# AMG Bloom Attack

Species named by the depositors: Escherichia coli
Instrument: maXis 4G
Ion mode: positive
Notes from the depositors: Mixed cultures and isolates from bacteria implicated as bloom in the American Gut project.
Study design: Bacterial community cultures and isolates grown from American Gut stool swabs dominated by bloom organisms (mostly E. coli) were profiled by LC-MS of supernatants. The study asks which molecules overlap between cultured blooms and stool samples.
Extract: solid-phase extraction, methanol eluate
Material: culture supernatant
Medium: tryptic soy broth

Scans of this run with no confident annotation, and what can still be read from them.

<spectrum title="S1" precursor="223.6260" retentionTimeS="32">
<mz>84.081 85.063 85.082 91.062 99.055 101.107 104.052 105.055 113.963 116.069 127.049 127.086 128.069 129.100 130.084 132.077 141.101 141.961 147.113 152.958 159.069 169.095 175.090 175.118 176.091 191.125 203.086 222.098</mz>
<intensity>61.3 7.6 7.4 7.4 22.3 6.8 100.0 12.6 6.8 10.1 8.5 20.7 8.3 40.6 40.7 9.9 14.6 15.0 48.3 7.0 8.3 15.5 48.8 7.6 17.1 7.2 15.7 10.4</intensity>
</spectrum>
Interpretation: No confident match or formula.

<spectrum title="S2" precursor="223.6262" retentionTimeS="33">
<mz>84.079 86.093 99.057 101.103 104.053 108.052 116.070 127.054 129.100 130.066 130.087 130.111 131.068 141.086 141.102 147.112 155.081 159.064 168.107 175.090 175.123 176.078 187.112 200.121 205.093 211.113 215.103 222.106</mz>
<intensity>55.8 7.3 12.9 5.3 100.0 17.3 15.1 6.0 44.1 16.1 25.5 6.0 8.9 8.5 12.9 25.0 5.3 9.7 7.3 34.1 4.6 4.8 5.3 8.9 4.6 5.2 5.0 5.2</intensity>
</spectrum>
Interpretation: No annotation.

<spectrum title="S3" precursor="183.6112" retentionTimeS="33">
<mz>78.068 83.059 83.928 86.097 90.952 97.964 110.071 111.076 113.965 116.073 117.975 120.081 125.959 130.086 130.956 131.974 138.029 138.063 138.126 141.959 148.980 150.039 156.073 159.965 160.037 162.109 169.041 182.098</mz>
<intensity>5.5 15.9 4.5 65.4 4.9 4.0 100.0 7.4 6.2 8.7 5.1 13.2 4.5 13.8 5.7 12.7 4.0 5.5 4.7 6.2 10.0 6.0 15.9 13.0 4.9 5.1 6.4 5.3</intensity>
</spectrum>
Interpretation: Unknown.

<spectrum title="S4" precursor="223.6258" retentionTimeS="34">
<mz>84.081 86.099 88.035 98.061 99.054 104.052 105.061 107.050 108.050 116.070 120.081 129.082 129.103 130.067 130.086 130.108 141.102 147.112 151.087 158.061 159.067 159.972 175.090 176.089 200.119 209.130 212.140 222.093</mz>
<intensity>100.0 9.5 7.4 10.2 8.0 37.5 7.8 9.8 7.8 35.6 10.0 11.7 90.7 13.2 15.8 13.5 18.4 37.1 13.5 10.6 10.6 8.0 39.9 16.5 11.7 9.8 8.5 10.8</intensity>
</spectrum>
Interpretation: No confident match or formula.

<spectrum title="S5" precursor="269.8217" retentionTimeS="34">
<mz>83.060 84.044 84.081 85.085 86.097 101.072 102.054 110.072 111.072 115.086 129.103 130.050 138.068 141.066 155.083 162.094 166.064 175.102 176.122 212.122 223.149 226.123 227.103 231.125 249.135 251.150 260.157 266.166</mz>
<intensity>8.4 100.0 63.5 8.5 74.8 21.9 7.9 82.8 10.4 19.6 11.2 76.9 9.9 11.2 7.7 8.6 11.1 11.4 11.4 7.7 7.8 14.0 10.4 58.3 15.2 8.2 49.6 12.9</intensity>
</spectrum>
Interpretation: Unknown.

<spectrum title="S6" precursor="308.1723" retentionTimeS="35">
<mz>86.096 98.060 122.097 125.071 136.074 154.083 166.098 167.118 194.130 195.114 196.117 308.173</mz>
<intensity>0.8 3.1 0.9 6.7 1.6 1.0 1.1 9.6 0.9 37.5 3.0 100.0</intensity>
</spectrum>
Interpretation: Fragments: 195.114 C10H15N2O2+, 167.118 C9H15N2O+. C14H22N5O3+; most likely C14H21N5O3 as [M+H]+. No structure assigned. Estimated probability 0.82.

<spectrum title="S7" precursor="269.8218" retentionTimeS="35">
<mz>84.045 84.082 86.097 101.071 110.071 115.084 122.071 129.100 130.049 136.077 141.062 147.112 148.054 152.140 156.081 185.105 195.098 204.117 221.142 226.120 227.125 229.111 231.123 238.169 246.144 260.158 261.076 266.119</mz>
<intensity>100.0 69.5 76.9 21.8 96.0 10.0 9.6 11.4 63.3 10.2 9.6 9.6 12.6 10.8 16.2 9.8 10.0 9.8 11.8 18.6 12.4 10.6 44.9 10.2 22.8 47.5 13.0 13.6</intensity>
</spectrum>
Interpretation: Not annotated.

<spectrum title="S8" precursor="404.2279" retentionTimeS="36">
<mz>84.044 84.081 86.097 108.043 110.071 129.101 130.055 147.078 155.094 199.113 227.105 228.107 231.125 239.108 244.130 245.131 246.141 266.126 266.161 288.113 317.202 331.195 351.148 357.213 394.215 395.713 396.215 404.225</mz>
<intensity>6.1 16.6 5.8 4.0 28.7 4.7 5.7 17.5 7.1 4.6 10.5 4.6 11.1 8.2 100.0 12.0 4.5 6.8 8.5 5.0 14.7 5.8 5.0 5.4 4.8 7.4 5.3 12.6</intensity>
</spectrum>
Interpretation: Low-mass fragments fit 86.097 C5H12N+, 84.081 C5H10N+, 84.044 C4H6NO+. Often a marker: 84.081 (lysine or pipecolate immonium); isomers are possible.

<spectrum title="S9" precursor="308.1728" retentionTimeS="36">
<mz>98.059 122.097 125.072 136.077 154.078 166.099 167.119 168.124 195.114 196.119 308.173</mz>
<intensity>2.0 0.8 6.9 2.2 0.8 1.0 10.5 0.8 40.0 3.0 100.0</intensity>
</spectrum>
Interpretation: Assigned ions: 195.114 C10H15N2O2+, 167.119 C9H15N2O+, 125.072 C6H9N2O+. C14H22N5O3+; most likely C14H21N5O3 as [M+H]+. No structure assigned. Estimated probability 0.82.

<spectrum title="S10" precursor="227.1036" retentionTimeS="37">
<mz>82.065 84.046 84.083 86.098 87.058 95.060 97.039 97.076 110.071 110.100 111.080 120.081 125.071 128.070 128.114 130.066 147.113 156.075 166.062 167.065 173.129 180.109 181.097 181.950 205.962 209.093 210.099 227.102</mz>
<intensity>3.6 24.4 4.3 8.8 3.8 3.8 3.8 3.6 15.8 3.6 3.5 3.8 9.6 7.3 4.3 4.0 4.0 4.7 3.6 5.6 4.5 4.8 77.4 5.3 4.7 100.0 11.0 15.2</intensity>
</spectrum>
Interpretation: Fragments: 209.093 C10H13N2O3+, 181.097 C9H13N2O2+, 125.071 C6H9N2O+. Tentatively Cyclo(Pro-Glu), O=C(O)CCC1NC(=O)C2CCCN2C1=O or a related isomer (C10H14N2O4, [M+H]+). Estimated probability 0.63.
Candidates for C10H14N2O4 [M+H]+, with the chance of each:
Cyclo(Pro-Glu), O=C(O)CCC1NC(=O)C2CCCN2C1=O (0.63)
PyroGlu-Pro, O=C1CCC(C(=O)N2CCCC2C(=O)O)N1 (0.03)
none of these (0.34)

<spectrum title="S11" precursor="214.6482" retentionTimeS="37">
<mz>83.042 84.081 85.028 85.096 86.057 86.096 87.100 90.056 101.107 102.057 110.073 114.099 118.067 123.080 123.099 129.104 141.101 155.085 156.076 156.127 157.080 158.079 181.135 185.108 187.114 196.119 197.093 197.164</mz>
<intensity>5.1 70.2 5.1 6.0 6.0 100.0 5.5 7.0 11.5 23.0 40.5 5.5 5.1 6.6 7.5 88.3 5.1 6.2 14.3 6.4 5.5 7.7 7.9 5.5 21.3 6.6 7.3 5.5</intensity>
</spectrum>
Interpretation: Not annotated.

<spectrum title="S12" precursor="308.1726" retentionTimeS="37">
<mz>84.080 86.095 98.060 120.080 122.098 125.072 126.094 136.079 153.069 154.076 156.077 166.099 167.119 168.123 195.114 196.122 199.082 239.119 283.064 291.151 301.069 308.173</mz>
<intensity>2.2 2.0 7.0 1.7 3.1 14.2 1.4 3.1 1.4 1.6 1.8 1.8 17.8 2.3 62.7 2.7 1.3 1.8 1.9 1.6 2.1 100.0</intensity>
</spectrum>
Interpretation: Fragments: 195.114 C10H15N2O2+, 167.119 C9H15N2O+. C14H22N5O3+; most likely C14H21N5O3 as [M+H]+. No structure assigned. Estimated probability 0.80.

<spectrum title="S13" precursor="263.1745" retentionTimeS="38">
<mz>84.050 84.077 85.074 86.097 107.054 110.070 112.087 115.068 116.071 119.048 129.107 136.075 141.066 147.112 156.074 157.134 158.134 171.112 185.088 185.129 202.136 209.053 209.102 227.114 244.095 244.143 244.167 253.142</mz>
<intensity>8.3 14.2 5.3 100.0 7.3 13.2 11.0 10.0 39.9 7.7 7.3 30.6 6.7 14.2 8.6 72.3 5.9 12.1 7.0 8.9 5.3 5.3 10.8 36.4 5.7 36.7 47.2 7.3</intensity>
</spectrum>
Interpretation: Fragment formulas: 157.134 C8H17N2O+, 86.097 C5H12N+. Best ion formula, uncertain: C15H23N2O2+. Estimated probability 0.51.

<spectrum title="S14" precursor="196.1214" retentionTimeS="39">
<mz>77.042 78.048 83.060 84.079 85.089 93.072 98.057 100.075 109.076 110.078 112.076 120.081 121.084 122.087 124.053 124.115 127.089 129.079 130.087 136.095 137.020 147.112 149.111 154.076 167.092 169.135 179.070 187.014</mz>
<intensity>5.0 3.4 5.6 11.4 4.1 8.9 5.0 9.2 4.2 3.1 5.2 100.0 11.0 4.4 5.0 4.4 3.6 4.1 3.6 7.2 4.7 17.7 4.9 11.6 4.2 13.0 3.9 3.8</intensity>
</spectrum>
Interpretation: Low-mass fragments fit 120.081 C8H10N+. Often a marker: 120.081 (phenylalanine immonium); isomers are possible.

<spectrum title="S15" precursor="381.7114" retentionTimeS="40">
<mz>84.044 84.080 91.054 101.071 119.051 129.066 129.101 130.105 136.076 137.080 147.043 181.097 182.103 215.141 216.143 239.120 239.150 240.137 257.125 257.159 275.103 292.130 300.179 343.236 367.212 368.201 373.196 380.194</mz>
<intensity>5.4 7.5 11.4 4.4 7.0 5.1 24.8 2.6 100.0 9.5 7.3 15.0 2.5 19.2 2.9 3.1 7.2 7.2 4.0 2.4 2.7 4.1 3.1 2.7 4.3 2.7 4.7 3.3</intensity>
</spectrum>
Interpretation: Low-mass fragments fit 91.054 C7H7+, 84.080 C5H10N+.

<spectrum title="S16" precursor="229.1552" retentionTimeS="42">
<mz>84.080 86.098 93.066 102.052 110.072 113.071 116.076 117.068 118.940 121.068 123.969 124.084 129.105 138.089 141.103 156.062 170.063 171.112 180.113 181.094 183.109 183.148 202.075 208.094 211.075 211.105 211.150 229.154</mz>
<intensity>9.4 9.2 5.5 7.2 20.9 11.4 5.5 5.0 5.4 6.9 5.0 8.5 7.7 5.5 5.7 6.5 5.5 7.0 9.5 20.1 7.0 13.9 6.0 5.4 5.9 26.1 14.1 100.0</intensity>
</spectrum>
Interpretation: Best ion formula, uncertain: C11H21N2O3+. This scan alone may not settle the call.

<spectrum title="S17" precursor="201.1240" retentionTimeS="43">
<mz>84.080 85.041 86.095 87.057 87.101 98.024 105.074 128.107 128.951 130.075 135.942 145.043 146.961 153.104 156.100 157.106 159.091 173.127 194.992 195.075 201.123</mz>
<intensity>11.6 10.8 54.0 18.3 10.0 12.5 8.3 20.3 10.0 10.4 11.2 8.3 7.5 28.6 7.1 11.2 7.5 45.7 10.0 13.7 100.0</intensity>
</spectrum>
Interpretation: C9H17N2O3+; most likely C9H16N2O3 as [M+H]+. No structure assigned. Class: Carboxylic acids and derivatives. This scan alone may not settle the call. Estimated probability 0.89.
Candidates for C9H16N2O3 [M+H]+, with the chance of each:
CC(C)CC1N=C(O)C(CO)N=C1O (0.30)
Cyclo-(Ile-Ser), CCC(C)C1NC(=O)C(CO)NC1=O (0.24)
none of these (0.46)

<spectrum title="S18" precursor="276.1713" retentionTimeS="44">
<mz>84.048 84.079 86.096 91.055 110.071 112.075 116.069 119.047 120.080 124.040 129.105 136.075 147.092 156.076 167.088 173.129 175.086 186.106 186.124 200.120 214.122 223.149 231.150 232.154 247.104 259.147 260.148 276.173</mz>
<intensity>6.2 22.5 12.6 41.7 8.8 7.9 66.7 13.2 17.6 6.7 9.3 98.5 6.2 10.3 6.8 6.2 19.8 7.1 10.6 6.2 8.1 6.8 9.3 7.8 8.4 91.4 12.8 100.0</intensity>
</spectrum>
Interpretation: Low-mass fragments fit 116.069 C5H10NO2+, 86.096 C5H12N+, 84.079 C5H10N+. Often a marker: 84.079 (lysine or pipecolate immonium); isomers are possible.

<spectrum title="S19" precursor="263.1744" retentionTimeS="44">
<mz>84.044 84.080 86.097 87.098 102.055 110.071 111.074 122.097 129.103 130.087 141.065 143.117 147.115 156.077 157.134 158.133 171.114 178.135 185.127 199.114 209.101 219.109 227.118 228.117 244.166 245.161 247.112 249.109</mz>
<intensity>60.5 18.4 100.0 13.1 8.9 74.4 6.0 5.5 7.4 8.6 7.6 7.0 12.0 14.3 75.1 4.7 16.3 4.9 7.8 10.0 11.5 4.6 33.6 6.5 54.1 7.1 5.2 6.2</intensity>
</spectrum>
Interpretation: Ranked ion formulas (unconfirmed): C15H23N2O2+, score 0.58. If C15H23N2O2+: main product ions: 157.134 C8H17N2O+, 86.097 C5H12N+, 84.044 C4H6NO+.
